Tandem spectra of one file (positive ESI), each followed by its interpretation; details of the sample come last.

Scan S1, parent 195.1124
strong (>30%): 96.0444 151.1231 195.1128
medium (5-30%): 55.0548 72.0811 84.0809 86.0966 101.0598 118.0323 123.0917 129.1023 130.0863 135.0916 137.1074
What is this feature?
Likely formula C10H14N2O2 ([M+H]+, ion C10H15N2O2+). This scan alone may not settle the call. tR 26 s.
Peaks: 195.1128: precursor; 151.1231: C9H15N2+ (loss of CO2); 137.1074: C8H13N2+ (loss of C2H2O2); 135.0916: C8H11N2+ (loss of C2H4O2); 130.0863: C6H12NO2+ (loss of C4H3N); 129.1023: C6H13N2O+ (loss of C4H2O); 123.0917: C7H11N2+ (loss of C3H4O2); 101.0598: C5H9O2+ (loss of C5H6N2); 96.0444: C5H6NO+ (loss of C5H9NO); 86.0966: C5H12N+ (loss of C5H3NO2); 84.0809: C5H10N+ (loss of C5H5NO2); 72.0811: C4H10N+ (loss of C6H5NO2); 55.0548: C4H7+ (loss of C6H8N2O2)

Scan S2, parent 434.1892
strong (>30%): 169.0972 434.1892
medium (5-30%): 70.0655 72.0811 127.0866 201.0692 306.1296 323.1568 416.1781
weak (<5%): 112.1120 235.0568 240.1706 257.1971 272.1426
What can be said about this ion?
Likely formula C17H31N5O4S2 ([M+H]+, ion C17H32N5O4S2+). tR 26 s.
Peaks: 434.1892: precursor; 416.1781: C17H30N5O3S2+ (loss of H2O); 323.1568: C12H27N4O2S2+ (loss of C5H5NO2); 306.1296: C12H24N3O2S2+ (loss of C5H8N2O2); 272.1426: C12H22N3O2S+ (loss of C5H10N2O2S); 257.1971: C12H25N4O2+ (loss of C5H7NO2S2); 240.1706: C12H22N3O2+ (loss of C5H10N2O2S2); 169.0972: C8H13N2O2+; 127.0866: C6H11N2O+; 112.1120: C7H14N+; 72.0811: C4H10N+; 70.0655: C4H8N+

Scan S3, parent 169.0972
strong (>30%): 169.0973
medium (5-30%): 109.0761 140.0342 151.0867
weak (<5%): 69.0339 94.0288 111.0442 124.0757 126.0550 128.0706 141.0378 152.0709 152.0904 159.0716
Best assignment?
Likely formula C8H12N2O2 ([M+H]+, ion C8H13N2O2+). tR 27 s.
Peaks: 169.0973: precursor; 152.0709: C8H10NO2+ (loss of NH3); 151.0867: C8H11N2O+ (loss of H2O); 128.0706: C6H10NO2+ (loss of C2H3N); 126.0550: C6H8NO2+ (loss of C2H5N); 124.0757: C7H10NO+ (loss of CH3NO); 111.0442: C6H7O2+ (loss of C2H6N2); 109.0761: C6H9N2+ (loss of C2H4O2); 94.0288: C5H4NO+ (loss of C3H9NO); 69.0339: C4H5O+ (loss of C4H8N2O)

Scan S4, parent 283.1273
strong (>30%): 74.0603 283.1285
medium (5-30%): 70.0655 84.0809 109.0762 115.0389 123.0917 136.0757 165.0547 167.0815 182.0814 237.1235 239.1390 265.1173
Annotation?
Likely Thr-Tyr, CC(O)C(N)C(=O)NC(Cc1ccc(O)cc1)C(=O)O or a close isomer (C13H18N2O5, [M+H]+). Likely class: Carboxylic acids and derivatives. tR 27 s.
Candidates for C13H18N2O5 [M+H]+, with the chance of each: Thr-Tyr, CC(O)C(N)C(=O)NC(Cc1ccc(O)cc1)C(=O)O: 72%; not listed: 28%
Peaks: 283.1285: precursor; 265.1173: C13H17N2O4+ (loss of H2O); 239.1390: C12H19N2O3+ (loss of CO2); 237.1235: C12H17N2O3+ (loss of CH2O2); 182.0814: C9H12NO3+ (loss of C4H7NO2); 167.0815: C8H11N2O2+ (loss of C5H8O3); 165.0547: C9H9O3+ (loss of C4H10N2O2); 136.0757: C8H10NO+ (loss of C5H9NO4); 123.0917: C7H11N2+ (loss of C6H8O5); 115.0389: C5H7O3+ (loss of C8H12N2O2); 109.0762: C6H9N2+ (loss of C7H10O5); 84.0809: C5H10N+ (loss of C8H9NO5); 74.0603: C3H8NO+; 70.0655: C4H8N+

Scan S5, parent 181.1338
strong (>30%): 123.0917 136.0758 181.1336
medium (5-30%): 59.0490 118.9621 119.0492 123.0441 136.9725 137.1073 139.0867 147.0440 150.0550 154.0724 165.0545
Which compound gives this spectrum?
Best ion formula, uncertain: C10H17N2O+. This scan alone may not settle the call. tR 28 s.
Peaks: 181.1336: precursor; 139.0867: C7H11N2O+ (loss of C3H6); 137.1073: C8H13N2+ (loss of C2H4O); 136.0758: C8H10NO+ (loss of C2H7N); 123.0917: C7H11N2+ (loss of C3H6O); 59.0490: C3H7O+ (loss of C7H10N2)

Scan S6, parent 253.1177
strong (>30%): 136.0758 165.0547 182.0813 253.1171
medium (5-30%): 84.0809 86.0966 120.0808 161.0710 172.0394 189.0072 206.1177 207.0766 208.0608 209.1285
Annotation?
Likely formula C12H16N2O4 ([M+H]+, ion C12H17N2O4+). tR 28 s.
Candidates for C12H16N2O4 [M+H]+, with the chance of each: CC(N)C(=O)NC(Cc1ccc(O)cc1)C(=O)O: 30%; H-Beta-Ala-Tyr-OH, NCCC(=O)NC(Cc1ccc(O)cc1)C(=O)O: 9%; CNCC(=O)NC(Cc1ccc(O)cc1)C(=O)O: 6%; not listed: 55%
Peaks: 253.1171: precursor; 209.1285: C11H17N2O2+ (loss of CO2); 208.0608: C10H10NO4+ (loss of C2H7N); 207.0766: C10H11N2O3+ (loss of C2H6O); 182.0813: C9H12NO3+ (loss of C3H5NO); 172.0394: C10H6NO2+ (loss of C2H11NO2); 165.0547: C9H9O3+ (loss of C3H8N2O); 161.0710: C9H9N2O+ (loss of C3H8O3); 136.0758: C8H10NO+ (loss of C4H7NO3); 120.0808: C8H10N+ (loss of C4H7NO4); 86.0966: C5H12N+ (loss of C7H5NO4); 84.0809: C5H10N+ (loss of C7H7NO4)

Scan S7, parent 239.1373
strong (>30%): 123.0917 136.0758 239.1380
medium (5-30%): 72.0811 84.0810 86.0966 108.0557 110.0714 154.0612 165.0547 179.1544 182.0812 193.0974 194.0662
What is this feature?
Likely formula C10H20N2O3 ([M+Na]+, ion C10H20N2NaO3+). Likely class: Carboxylic acids and derivatives. This ion alone may not settle the call. tR 28 s.
Peaks: 239.1380: precursor; 136.0758: C8H10NO+ (loss of C2H10NNaO2); 123.0917: C7H11N2+ (loss of C3H9NaO3); 86.0966: C5H12N+ (loss of C5H8NNaO3); 84.0810: C5H10N+ (loss of C5H10NNaO3); 72.0811: C4H10N+ (loss of C6H10NNaO3)

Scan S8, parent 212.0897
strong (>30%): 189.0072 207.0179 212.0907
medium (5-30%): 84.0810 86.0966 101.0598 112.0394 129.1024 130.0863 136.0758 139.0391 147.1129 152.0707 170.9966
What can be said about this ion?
Best ion formula, uncertain: C8H15NNaO4+. This ion alone may not settle the call. Much of the strong signal is not assigned to this ion. tR 29 s.

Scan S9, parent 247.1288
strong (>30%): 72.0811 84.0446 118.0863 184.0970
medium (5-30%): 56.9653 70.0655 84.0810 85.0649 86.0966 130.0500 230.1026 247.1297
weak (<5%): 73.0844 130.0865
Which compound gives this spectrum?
Tentatively gamma-glutamylvaline, CC(C)C(NC(=O)CCC(N)C(=O)O)C(=O)O (C10H18N2O5, [M+H]+). tR 30 s.
Candidates for C10H18N2O5 [M+H]+, with the chance of each: gamma-glutamylvaline, CC(C)C(NC(=O)CCC(N)C(=O)O)C(=O)O: 68%; 2-amino-5-[[(1S)-1-carboxybutyl]amino]-5-oxopentanoic acid, CCCC(NC(=O)CCC(N)C(=O)O)C(=O)O: 4%; not listed: 28%
Peaks: 247.1297: precursor; 230.1026: C10H16NO5+ (loss of NH3); 184.0970: C9H14NO3+ (loss of CH5NO2); 130.0865: C6H12NO2+ (loss of C4H7NO3); 130.0500: C5H8NO3+ (loss of C5H11NO2); 118.0863: C5H12NO2+ (loss of C5H7NO3); 86.0966: C5H12N+ (loss of C5H7NO5); 85.0649: C5H9O+ (loss of C5H10N2O4); 84.0810: C5H10N+ (loss of C5H9NO5); 84.0446: C4H6NO+ (loss of C6H13NO4); 72.0811: C4H10N+ (loss of C6H9NO5); 70.0655: C4H8N+ (loss of C6H11NO5)

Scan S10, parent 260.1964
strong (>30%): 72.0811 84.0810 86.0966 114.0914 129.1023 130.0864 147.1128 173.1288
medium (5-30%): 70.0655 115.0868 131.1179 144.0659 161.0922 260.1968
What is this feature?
Likely formula C12H25N3O3 ([M+H]+, ion C12H26N3O3+). Likely class: Carboxylic acids and derivatives. tR 31 s.
Peaks: 260.1968: precursor; 173.1288: C8H17N2O2+ (loss of C4H9NO); 161.0922: C6H13N2O3+ (loss of C6H13N); 147.1128: C6H15N2O2+ (loss of C6H11NO); 144.0659: C6H10NO3+ (loss of C6H16N2); 131.1179: C6H15N2O+ (loss of C6H11NO2); 130.0864: C6H12NO2+ (loss of C6H14N2O); 129.1023: C6H13N2O+ (loss of C6H13NO2); 115.0868: C5H11N2O+ (loss of C7H15NO2); 114.0914: C6H12NO+ (loss of C6H14N2O2); 86.0966: C5H12N+ (loss of C7H14N2O3); 84.0810: C5H10N+ (loss of C7H16N2O3); 72.0811: C4H10N+ (loss of C8H16N2O3); 70.0655: C4H8N+ (loss of C8H18N2O3)

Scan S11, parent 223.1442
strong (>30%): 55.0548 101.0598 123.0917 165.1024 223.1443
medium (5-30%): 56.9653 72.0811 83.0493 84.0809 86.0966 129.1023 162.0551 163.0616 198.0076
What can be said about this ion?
Best ion formula, uncertain: C12H19N2O2+. tR 31 s.
Peaks: 223.1443: precursor; 165.1024: C9H13N2O+ (loss of C3H6O); 129.1023: C6H13N2O+ (loss of C6H6O); 123.0917: C7H11N2+ (loss of C5H8O2); 101.0598: C5H9O2+ (loss of C7H10N2); 86.0966: C5H12N+ (loss of C7H7NO2); 84.0809: C5H10N+ (loss of C7H9NO2); 83.0493: C5H7O+ (loss of C7H12N2O); 72.0811: C4H10N+ (loss of C8H9NO2); 55.0548: C4H7+ (loss of C8H12N2O2)

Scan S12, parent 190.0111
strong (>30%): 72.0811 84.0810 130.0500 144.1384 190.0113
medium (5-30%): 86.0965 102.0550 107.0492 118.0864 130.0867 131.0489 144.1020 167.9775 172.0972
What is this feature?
The ion is C7H5NNaO4+. This ion alone may not settle the call. Much of the strong signal is not assigned to this ion. tR 33 s.

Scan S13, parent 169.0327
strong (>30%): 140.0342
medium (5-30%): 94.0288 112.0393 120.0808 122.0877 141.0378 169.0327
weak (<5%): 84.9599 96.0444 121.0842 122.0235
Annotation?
Tentatively 2,6-Pyridinedicarboxylic acid, O=C(O)c1cccc(C(=O)O)n1 (C7H5NO4, [M+H]+). Likely class: Pyridines and derivatives. The selected precursor is its M+1 isotope peak. tR 33 s.

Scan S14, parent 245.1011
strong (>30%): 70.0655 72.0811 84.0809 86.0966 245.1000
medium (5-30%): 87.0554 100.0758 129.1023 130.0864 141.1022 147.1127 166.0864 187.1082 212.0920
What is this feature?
Fragments with one fitting formula: 87.0554 C3H7N2O+, 86.0966 C5H12N+, 84.0809 C5H10N+, 72.0811 C4H10N+, 70.0655 C4H8N+. Often a marker: 86.0966 (leucine or isoleucine immonium), 84.0809 (lysine or pipecolate immonium), 70.0655 (proline immonium); isomers are possible. tR 34 s.

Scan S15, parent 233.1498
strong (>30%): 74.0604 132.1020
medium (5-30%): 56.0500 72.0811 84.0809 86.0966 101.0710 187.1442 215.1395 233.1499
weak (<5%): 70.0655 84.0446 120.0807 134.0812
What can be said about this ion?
Likely formula C10H20N2O4 ([M+H]+, ion C10H21N2O4+). Likely class: Carboxylic acids and derivatives. tR 35 s.
Candidates for C10H20N2O4 [M+H]+, with the chance of each: Threonylleucine, CC(C)CC(NC(=O)C(N)C(C)O)C(=O)O: 30%; Thr-Ile, CCC(C)C(NC(=O)C(N)C(C)O)C(=O)O: 10%; not listed: 60%
Peaks: 233.1499: precursor; 215.1395: C10H19N2O3+ (loss of H2O); 187.1442: C9H19N2O2+ (loss of CH2O2); 132.1020: C6H14NO2+ (loss of C4H7NO2); 101.0710: C4H9N2O+ (loss of C6H12O3); 86.0966: C5H12N+ (loss of C5H9NO4); 84.0809: C5H10N+ (loss of C5H11NO4); 74.0604: C3H8NO+ (loss of C7H13NO3); 72.0811: C4H10N+ (loss of C6H11NO4); 70.0655: C4H8N+ (loss of C6H13NO4); 56.0500: C3H6N+ (loss of C7H15NO4)

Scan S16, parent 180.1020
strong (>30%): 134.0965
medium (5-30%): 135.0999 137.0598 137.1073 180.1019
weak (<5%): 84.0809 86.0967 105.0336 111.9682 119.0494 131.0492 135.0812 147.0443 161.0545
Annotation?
Tentatively N-Methylphenylalanine, CNC(Cc1ccccc1)C(=O)O (C10H13NO2, [M+H]+). Likely class: Carboxylic acids and derivatives. tR 35 s.
Candidates for C10H13NO2 [M+H]+, with the chance of each: N-Methylphenylalanine, CNC(Cc1ccccc1)C(=O)O: 62%; not listed: 38%
Peaks: 180.1019: precursor; 137.0598: C8H9O2+ (loss of C2H5N); 134.0965: C9H12N+ (loss of CH2O2)

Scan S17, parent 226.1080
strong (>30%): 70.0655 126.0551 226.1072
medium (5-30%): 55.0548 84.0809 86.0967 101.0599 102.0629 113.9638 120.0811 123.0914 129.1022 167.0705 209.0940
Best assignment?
Best ion formula, uncertain: C11H16NO4+. tR 37 s.
Peaks: 226.1072: precursor; 167.0705: C9H11O3+ (loss of C2H5NO); 126.0551: C6H8NO2+ (loss of C5H8O2); 120.0811: C8H10N+ (loss of C3H6O4); 101.0599: C5H9O2+ (loss of C6H7NO2); 86.0967: C5H12N+ (loss of C6H4O4); 84.0809: C5H10N+ (loss of C6H6O4); 70.0655: C4H8N+ (loss of C7H8O4); 55.0548: C4H7+ (loss of C7H9NO4)

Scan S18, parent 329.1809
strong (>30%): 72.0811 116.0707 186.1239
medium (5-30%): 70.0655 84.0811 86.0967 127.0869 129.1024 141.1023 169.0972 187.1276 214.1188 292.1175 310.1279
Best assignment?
[M+H]+ of C14H24N4O5; a weak lead is Asn-Val-Pro, CC(C)C(NC(=O)C(N)CC(N)=O)C(=O)N1CCCC1C(=O)O or something close to it. tR 38 s.
Candidates for C14H24N4O5 [M+H]+, with the chance of each: Asn-Val-Pro, CC(C)C(NC(=O)C(N)CC(N)=O)C(=O)N1CCCC1C(=O)O: 59%; not listed: 41%
Peaks: 214.1188: C9H16N3O3+ (loss of C5H9NO2); 186.1239: C8H16N3O2+ (loss of C6H9NO3); 169.0972: C8H13N2O2+ (loss of C6H12N2O3); 141.1023: C7H13N2O+ (loss of C7H12N2O4); 129.1024: C6H13N2O+; 127.0869: C6H11N2O+; 116.0707: C5H10NO2+; 86.0967: C5H12N+; 84.0811: C5H10N+; 72.0811: C4H10N+; 70.0655: C4H8N+

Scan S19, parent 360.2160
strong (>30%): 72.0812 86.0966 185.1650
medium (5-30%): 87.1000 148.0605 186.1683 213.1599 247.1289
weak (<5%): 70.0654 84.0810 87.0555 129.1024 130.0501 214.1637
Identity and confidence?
[M+H]+ of C16H29N3O6; a weak lead is Ile-Val-Glu, CCC(C)C(N)C(=O)NC(C(=O)NC(CCC(=O)O)C(=O)O)C(C)C or something close to it. Likely class: Polypeptides. tR 39 s.
Candidates for C16H29N3O6 [M+H]+, with the chance of each: Leu-Val-Glu, CC(C)CC(N)C(=O)NC(C(=O)NC(CCC(=O)O)C(=O)O)C(C)C: 18%; Ile-Val-Glu, CCC(C)C(N)C(=O)NC(C(=O)NC(CCC(=O)O)C(=O)O)C(C)C: 9%; Val-Leu-Glu, CC(C)CC(NC(=O)C(N)C(C)C)C(=O)NC(CCC(=O)O)C(=O)O: 4%; not listed: 69%
Peaks: 247.1289: C10H19N2O5+ (loss of C6H11NO); 213.1599: C11H21N2O2+ (loss of C5H9NO4); 185.1650: C10H21N2O+ (loss of C6H9NO5); 148.0605: C5H10NO4+; 129.1024: C6H13N2O+; 86.0966: C5H12N+; 84.0810: C5H10N+; 72.0812: C4H10N+; 70.0654: C4H8N+

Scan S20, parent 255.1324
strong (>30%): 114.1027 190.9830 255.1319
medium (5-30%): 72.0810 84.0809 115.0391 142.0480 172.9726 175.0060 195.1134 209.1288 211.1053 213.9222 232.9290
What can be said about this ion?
Fragments with one fitting formula: 115.0391 C5H7O3+, 84.0809 C5H10N+, 72.0810 C4H10N+. Often a marker: 84.0809 (lysine or pipecolate immonium); isomers are possible. tR 39 s.

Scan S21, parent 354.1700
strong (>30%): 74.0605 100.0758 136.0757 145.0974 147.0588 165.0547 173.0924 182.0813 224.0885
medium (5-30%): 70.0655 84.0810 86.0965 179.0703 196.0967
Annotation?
Fragments with one fitting formula: 86.0965 C5H12N+, 84.0810 C5H10N+, 74.0605 C3H8NO+, 70.0655 C4H8N+. Often a marker: 86.0965 (leucine or isoleucine immonium), 84.0810 (lysine or pipecolate immonium), 70.0655 (proline immonium); isomers are possible. tR 39 s.

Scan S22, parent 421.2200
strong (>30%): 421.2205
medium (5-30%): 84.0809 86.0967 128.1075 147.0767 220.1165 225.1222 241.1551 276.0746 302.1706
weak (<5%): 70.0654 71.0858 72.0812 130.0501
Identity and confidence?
Neutral losses: C6H12O6 to 241.1551. Fragments with one fitting formula: 130.0501 C5H8NO3+, 128.1075 C7H14NO+, 86.0967 C5H12N+, 84.0809 C5H10N+, 72.0812 C4H10N+, 71.0858 C5H11+, 70.0654 C4H8N+. Often a marker: 86.0967 (leucine or isoleucine immonium), 84.0809 (lysine or pipecolate immonium), 70.0654 (proline immonium); isomers are possible. tR 39 s.

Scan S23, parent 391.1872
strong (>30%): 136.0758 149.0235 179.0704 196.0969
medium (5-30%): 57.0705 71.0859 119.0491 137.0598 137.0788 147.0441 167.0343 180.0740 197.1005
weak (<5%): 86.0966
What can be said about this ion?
Best ion formula, uncertain: C20H27N2O6+. tR 40 s.
Peaks: 196.0969: C10H14NO3+ (loss of C10H13NO3); 179.0704: C10H11O3+; 167.0343: C8H7O4+; 149.0235: C8H5O3+; 147.0441: C9H7O2+; 137.0598: C8H9O2+; 136.0758: C8H10NO+; 119.0491: C8H7O+; 71.0859: C5H11+; 57.0705: C4H9+

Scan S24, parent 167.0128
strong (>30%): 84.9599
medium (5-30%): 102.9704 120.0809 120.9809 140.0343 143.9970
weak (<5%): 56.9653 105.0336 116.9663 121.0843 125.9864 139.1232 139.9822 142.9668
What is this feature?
Likely calcium adduct ion: CaC5H7N2O2+. tR 40 s.

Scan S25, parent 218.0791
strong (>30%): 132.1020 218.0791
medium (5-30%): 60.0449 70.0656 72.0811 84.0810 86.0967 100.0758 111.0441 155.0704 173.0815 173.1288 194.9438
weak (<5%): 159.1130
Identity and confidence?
Likely formula C10H13NO3 ([M+Na]+, ion C10H13NNaO3+). This ion alone may not settle the call. tR 41 s.
Peaks: 218.0791: precursor; 173.0815: C9H12NNaO+•; 155.0704: C8H11O3+ (loss of C2H2NNa); 111.0441: C6H7O2+ (loss of C4H6NNaO); 100.0758: C5H10NO+ (loss of C5H3NaO2); 84.0810: C5H10N+ (loss of C5H3NaO3); 72.0811: C4H10N+ (loss of C6H3NaO3); 70.0656: C4H8N+ (loss of C6H5NaO3); 60.0449: C2H6NO+ (loss of C8H7NaO2)

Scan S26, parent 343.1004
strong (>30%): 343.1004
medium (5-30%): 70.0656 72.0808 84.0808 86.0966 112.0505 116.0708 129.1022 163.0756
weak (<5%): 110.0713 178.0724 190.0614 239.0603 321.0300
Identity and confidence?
Fragments with one fitting formula: 116.0708 C5H10NO2+, 86.0966 C5H12N+, 84.0808 C5H10N+, 72.0808 C4H10N+, 70.0656 C4H8N+. Often a marker: 86.0966 (leucine or isoleucine immonium), 84.0808 (lysine or pipecolate immonium), 70.0656 (proline immonium); isomers are possible. tR 41 s.

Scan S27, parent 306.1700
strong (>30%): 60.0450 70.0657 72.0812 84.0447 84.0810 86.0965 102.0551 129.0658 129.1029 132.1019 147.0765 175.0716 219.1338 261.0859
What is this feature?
Fragments with one fitting formula: 129.1029 C6H13N2O+, 129.0658 C5H9N2O2+, 102.0551 C4H8NO2+, 86.0965 C5H12N+, 84.0810 C5H10N+, 84.0447 C4H6NO+, 72.0812 C4H10N+, 70.0657 C4H8N+, 60.0450 C2H6NO+. Often a marker: 86.0965 (leucine or isoleucine immonium), 84.0810 (lysine or pipecolate immonium), 84.0447 (glutamate or glutamine fragment); isomers are possible. tR 41 s.

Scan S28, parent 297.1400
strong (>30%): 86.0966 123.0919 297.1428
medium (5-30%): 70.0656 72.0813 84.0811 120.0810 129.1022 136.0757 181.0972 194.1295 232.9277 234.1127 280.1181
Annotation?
Fragments with one fitting formula: 123.0919 C7H11N2+, 120.0810 C8H10N+, 86.0966 C5H12N+, 84.0811 C5H10N+, 72.0813 C4H10N+, 70.0656 C4H8N+. Often a marker: 120.0810 (phenylalanine immonium), 86.0966 (leucine or isoleucine immonium), 84.0811 (lysine or pipecolate immonium); isomers are possible. tR 42 s.

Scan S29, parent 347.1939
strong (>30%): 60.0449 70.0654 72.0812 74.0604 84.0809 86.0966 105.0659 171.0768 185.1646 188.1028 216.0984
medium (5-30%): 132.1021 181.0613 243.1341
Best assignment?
[M+H]+ of C14H26N4O6; a weak lead is Ser-Gln-Ile, CCC(C)C(NC(=O)C(CCC(N)=O)NC(=O)C(N)CO)C(=O)O or something close to it. tR 44 s.
Candidates for C14H26N4O6 [M+H]+, with the chance of each: Ser-Gln-Ile, CCC(C)C(NC(=O)C(CCC(N)=O)NC(=O)C(N)CO)C(=O)O: 13%; Ser-Gln-Leu, CC(C)CC(NC(=O)C(CCC(N)=O)NC(=O)C(N)CO)C(=O)O: 10%; not listed: 77%
Peaks: 243.1341: C11H19N2O4+ (loss of C3H8N2O2); 216.0984: C8H14N3O4+ (loss of C6H13NO2); 188.1028: C7H14N3O3+ (loss of C7H13NO3); 185.1646: C10H21N2O+ (loss of C4H6N2O5); 181.0613: C8H9N2O3+ (loss of C6H18N2O3); 171.0768: C7H11N2O3+ (loss of C7H16N2O3); 132.1021: C6H14NO2+; 105.0659: C3H9N2O2+; 86.0966: C5H12N+; 84.0809: C5H10N+; 74.0604: C3H8NO+; 72.0812: C4H10N+; 70.0654: C4H8N+; 60.0449: C2H6NO+

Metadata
Source: Rattus norvegicus
MS platform: Q Exactive
Preparation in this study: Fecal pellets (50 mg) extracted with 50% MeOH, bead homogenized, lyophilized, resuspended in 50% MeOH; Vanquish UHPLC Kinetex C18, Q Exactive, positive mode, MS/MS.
Material: feces
Dataset: ONR RatStudy
MassIVE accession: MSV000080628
